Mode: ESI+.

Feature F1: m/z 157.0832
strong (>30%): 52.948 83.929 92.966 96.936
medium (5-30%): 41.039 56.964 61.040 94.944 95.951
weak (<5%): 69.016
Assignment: Likely inorganic or metal-containing ion. (p = 0.80). Retention time: 73.6 min.

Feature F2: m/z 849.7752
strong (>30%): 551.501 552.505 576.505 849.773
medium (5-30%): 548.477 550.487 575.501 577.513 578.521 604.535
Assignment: Composition C53H102NO6+; not identified further. The selected precursor is its M+1 isotope peak. Retention time: 71.4 min.

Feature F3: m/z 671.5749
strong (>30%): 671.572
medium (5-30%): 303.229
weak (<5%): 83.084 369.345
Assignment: Tentatively the lipid CE 18:2 (C45H76O2, [M+Na]+). This scan alone may not settle the call. (p = 0.62). Retention time: 74.9 min.
Peak formulas, by exact mass: 83.084 C6H11+; 303.229 C18H32NaO2+; 671.572 C45H76NaO2+ (precursor)

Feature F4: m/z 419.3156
strong (>30%): 57.070 71.085 85.101 149.023
medium (5-30%): 167.034 279.809 312.796
weak (<5%): 72.087 275.196 325.841
Assignment: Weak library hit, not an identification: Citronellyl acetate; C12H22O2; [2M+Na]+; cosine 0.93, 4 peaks. Candidate ion formulas, none certain: C26H43O4+, score 0.83. If right, neutral C26H42O4, [M+H]+. Under C26H43O4+: peaks explained: 167.034 C8H7O4+, 149.023 C8H5O3+, 85.101 C6H13+, 71.085 C5H11+, 57.070 C4H9+. Retention time: 73.5 min.

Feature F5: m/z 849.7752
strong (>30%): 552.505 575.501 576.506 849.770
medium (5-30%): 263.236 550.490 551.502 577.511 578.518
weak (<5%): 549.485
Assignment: Composition C53H102NO6+; not identified further. The selected precursor is its M+1 isotope peak. Retention time: 70.2 min.

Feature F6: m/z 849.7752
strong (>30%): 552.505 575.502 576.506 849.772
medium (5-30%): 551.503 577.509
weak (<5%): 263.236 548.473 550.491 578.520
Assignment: Composition C53H102NO6+; not identified further. The selected precursor is its M+1 isotope peak. Retention time: 70.7 min.

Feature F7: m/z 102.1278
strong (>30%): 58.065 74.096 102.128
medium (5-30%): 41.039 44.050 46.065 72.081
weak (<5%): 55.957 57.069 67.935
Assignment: Tentatively Triethylamine, CCN(CC)CC or a related isomer (C6H15N, [M+H]+). Class: Organonitrogen compounds. (p = 0.50). Retention time: 69.9 min.
Structure candidates for C6H15N [M+H]+, most likely first: Triethylamine, CCN(CC)CC (47%); other (53%)
Peak formulas, by exact mass: 41.039 C3H5+; 44.050 C2H6N+; 46.065 C2H8N+; 58.065 C3H8N+; 72.081 C4H10N+; 74.096 C4H12N+; 102.128 C6H16N+ (precursor)

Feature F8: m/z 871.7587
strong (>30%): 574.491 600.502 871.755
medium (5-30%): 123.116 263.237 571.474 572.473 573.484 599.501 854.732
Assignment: Composition C55H100NO6+; not identified further. The selected precursor is its M+1 isotope peak. Retention time: 75.0 min.

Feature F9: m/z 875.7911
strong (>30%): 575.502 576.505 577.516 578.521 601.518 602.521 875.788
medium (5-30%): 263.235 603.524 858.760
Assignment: Composition C55H104NO6+; not identified further. The selected precursor is its M+1 isotope peak. Retention time: 74.0 min.

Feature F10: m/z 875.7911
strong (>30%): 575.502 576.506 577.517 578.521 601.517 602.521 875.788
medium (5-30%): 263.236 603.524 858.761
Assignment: Composition C55H104NO6+; not identified further. The selected precursor is its M+1 isotope peak. Retention time: 74.6 min.

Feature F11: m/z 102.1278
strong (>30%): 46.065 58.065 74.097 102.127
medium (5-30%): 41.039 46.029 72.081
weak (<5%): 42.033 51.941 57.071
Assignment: Tentatively Triethylamine, CCN(CC)CC or a related isomer (C6H15N, [M+H]+). Class: Organonitrogen compounds. (p = 0.50). Retention time: 70.5 min.
Structure candidates for C6H15N [M+H]+, most likely first: Triethylamine, CCN(CC)CC (47%); other (53%)
Peak formulas, by exact mass: 41.039 C3H5+; 46.065 C2H8N+; 57.071 C4H9+; 58.065 C3H8N+; 72.081 C4H10N+; 74.097 C4H12N+; 102.127 C6H16N+ (precursor)

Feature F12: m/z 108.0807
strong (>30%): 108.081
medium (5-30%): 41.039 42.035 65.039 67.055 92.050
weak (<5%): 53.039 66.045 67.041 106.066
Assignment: Tentative composition C7H10N+. The call may need more than this one scan. (p = 0.84). Retention time: 73.6 min.
Peak formulas, by exact mass: 41.039 C3H5+; 53.039 C4H5+; 65.039 C5H5+; 67.055 C5H7+; 92.050 C6H6N+; 108.081 C7H10N+ (precursor)

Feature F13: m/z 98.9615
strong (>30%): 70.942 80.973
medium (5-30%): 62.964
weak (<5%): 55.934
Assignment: Likely inorganic or metal-containing ion. (p = 0.80). Retention time: 72.5 min.

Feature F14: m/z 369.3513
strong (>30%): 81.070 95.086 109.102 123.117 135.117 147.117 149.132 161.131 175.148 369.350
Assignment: Composition C27H45+; not identified further. Class: Steroids and steroid derivatives. (p = 1.00). Retention time: 71.9 min.
Peak formulas, by exact mass: 81.070 C6H9+; 95.086 C7H11+; 109.102 C8H13+; 123.117 C9H15+; 135.117 C10H15+; 147.117 C11H15+; 149.132 C11H17+; 175.148 C13H19+; 369.350 C27H45+ (precursor)

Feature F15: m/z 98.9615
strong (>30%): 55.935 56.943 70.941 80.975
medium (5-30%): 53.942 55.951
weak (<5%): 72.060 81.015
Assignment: Likely inorganic or metal-containing ion. (p = 0.80). Retention time: 74.4 min.

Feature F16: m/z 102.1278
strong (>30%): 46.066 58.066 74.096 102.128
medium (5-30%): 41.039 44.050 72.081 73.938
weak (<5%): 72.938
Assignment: Tentatively Triethylamine, CCN(CC)CC or a related isomer (C6H15N, [M+H]+). Class: Organonitrogen compounds. (p = 0.50). Retention time: 74.0 min.
Structure candidates for C6H15N [M+H]+, most likely first: Triethylamine, CCN(CC)CC (48%); other (52%)
Peak formulas, by exact mass: 41.039 C3H5+; 44.050 C2H6N+; 46.066 C2H8N+; 58.066 C3H8N+; 72.081 C4H10N+; 74.096 C4H12N+; 102.128 C6H16N+ (precursor)

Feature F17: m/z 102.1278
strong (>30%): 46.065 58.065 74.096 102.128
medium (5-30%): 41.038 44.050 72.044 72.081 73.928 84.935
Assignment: Tentatively Triethylamine, CCN(CC)CC or a related isomer (C6H15N, [M+H]+). Class: Organonitrogen compounds. (p = 0.50). Retention time: 71.7 min.
Structure candidates for C6H15N [M+H]+, most likely first: Triethylamine, CCN(CC)CC (47%); other (53%)
Peak formulas, by exact mass: 41.038 C3H5+; 44.050 C2H6N+; 46.065 C2H8N+; 58.065 C3H8N+; 72.081 C4H10N+; 74.096 C4H12N+; 102.128 C6H16N+ (precursor)

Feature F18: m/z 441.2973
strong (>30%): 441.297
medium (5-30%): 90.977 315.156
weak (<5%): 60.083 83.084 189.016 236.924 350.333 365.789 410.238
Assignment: Tentative composition C26H42NaO4+. This scan alone may not settle the call. Retention time: 74.1 min.

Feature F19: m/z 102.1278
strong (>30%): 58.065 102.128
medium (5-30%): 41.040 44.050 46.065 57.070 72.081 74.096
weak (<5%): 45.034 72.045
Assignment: Tentatively Triethylamine, CCN(CC)CC or a related isomer (C6H15N, [M+H]+). Class: Organonitrogen compounds. (p = 0.50). Retention time: 71.1 min.
Structure candidates for C6H15N [M+H]+, most likely first: Triethylamine, CCN(CC)CC (48%); other (52%)
Peak formulas, by exact mass: 44.050 C2H6N+; 46.065 C2H8N+; 57.070 C4H9+; 58.065 C3H8N+; 72.081 C4H10N+; 74.096 C4H12N+; 102.128 C6H16N+ (precursor)

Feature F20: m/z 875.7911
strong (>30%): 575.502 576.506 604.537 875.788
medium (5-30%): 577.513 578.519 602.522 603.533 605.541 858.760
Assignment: Composition C55H104NO6+; not identified further. The selected precursor is its M+1 isotope peak. Retention time: 72.3 min.

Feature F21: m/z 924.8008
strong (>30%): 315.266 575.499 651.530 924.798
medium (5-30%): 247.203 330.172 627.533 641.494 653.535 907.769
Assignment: Composition C59H106NO6+; not identified further. Retention time: 75.1 min.

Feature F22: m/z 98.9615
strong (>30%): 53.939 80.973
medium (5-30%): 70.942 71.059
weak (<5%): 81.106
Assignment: Likely inorganic or metal-containing ion. (p = 0.80). Retention time: 73.7 min.

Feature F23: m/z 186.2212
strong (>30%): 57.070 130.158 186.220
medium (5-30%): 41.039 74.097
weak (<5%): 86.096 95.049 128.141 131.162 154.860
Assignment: Tentative composition C12H28N+. The call may need more than this one scan. (p = 0.84). Retention time: 72.2 min.
Peak formulas, by exact mass: 41.039 C3H5+; 57.070 C4H9+; 74.097 C4H12N+; 86.096 C5H12N+; 186.220 C12H28N+ (precursor)

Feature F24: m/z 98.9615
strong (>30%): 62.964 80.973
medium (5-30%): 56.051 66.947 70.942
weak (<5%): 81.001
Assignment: Likely inorganic or metal-containing ion. (p = 0.80). Retention time: 70.6 min.

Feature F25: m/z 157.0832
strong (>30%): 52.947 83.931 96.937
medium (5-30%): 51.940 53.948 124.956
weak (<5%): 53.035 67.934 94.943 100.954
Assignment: Likely inorganic or metal-containing ion. (p = 0.80). Retention time: 74.5 min.

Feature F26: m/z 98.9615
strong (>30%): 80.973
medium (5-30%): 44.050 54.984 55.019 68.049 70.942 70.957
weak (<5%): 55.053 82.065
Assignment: Likely inorganic or metal-containing ion. (p = 0.80). Retention time: 73.2 min.

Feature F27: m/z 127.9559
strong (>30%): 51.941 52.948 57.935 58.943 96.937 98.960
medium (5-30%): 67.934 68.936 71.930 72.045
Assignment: Likely inorganic or metal-containing ion. (p = 0.80). Retention time: 73.7 min.

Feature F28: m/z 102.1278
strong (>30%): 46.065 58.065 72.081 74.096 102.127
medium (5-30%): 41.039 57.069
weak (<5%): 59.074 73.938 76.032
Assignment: Tentatively Triethylamine, CCN(CC)CC or a related isomer (C6H15N, [M+H]+). Class: Organonitrogen compounds. (p = 0.50). Retention time: 72.2 min.
Structure candidates for C6H15N [M+H]+, most likely first: Triethylamine, CCN(CC)CC (47%); other (53%)
Peak formulas, by exact mass: 41.039 C3H5+; 46.065 C2H8N+; 57.069 C4H9+; 58.065 C3H8N+; 72.081 C4H10N+; 74.096 C4H12N+; 102.127 C6H16N+ (precursor)

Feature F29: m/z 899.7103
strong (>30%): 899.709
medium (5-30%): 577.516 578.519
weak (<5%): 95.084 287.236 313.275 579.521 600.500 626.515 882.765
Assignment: Tentative composition C57H96NaO6+. The call may need more than this one scan. Retention time: 73.2 min.

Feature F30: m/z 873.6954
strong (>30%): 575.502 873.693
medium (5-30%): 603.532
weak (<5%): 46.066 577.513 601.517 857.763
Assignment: Likely formula C55H94O6 ([M+Na]+, ion C55H94NaO6+). (p = 0.73). Retention time: 72.0 min.

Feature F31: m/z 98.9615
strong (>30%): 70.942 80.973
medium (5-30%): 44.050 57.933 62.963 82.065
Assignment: Likely inorganic or metal-containing ion. (p = 0.80). Retention time: 69.9 min.

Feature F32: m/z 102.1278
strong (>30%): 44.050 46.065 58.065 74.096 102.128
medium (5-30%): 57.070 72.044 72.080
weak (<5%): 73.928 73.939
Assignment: Tentatively Triethylamine, CCN(CC)CC or a related isomer (C6H15N, [M+H]+). Class: Organonitrogen compounds. (p = 0.50). Retention time: 74.6 min.
Structure candidates for C6H15N [M+H]+, most likely first: Triethylamine, CCN(CC)CC (47%); other (53%)
Peak formulas, by exact mass: 44.050 C2H6N+; 46.065 C2H8N+; 57.070 C4H9+; 58.065 C3H8N+; 72.080 C4H10N+; 74.096 C4H12N+; 102.128 C6H16N+ (precursor)

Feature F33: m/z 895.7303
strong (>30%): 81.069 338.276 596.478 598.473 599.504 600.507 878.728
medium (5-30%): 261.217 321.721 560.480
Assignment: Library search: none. No formula scored well. Fragments with one fitting formula: 81.069 C6H9+. Retention time: 73.5 min.

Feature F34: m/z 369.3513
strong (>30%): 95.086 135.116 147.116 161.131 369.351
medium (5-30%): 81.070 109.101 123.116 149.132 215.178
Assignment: Tentatively 5-beta-cholestan-3-beta,6-beta-diol, CC(C)CCCC(C)C1CCC2C3CC(O)C4CC(O)CCC4(C)C3CCC12C or a related isomer (C27H48O2, [M+H-2H2O]+). Class: Steroids and steroid derivatives. (p = 0.67). Retention time: 71.3 min.
Structure candidates, most likely first: Cholesterol, CC(C)CCCC(C)C1CCC2C3CC=C4CC(O)CCC4(C)C3CCC12C as [M+H-H2O]+ (30%); 5-beta-cholestan-3-beta,6-beta-diol, CC(C)CCCC(C)C1CCC2C3CC(O)C4CC(O)CCC4(C)C3CCC12C as [M+H-2H2O]+ (5%); other (65%)
Peak formulas, by exact mass: 81.070 C6H9+; 95.086 C7H11+; 109.101 C8H13+; 123.116 C9H15+; 135.116 C10H15+; 147.116 C11H15+; 149.132 C11H17+; 369.351 C27H45+ (precursor)

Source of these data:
Organism: Homo sapiens
Mass spectrometer: 6545 Q-TOF LC/MS
Data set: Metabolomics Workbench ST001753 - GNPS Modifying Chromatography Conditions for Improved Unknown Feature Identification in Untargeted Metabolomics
Tags: GNPS
